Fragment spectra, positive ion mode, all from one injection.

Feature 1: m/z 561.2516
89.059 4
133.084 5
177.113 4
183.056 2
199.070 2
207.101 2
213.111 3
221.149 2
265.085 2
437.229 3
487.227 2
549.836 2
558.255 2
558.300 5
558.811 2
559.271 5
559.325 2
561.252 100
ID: Low-mass fragments fit 89.059 C4H9O2+. No confident formula. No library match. Observed at 3.5 min.

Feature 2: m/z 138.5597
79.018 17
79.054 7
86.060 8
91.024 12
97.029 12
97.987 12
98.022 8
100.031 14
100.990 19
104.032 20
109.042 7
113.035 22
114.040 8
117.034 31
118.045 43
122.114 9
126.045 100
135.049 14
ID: No confident formula. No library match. Observed at 0.8 min.

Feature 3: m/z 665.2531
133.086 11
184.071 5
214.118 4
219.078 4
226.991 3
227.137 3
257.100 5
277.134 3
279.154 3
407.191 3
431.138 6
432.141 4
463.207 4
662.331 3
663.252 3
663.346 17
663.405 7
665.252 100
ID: Low-mass fragments fit 133.086 C6H13O3+. No confident formula. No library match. Observed at 3.9 min.
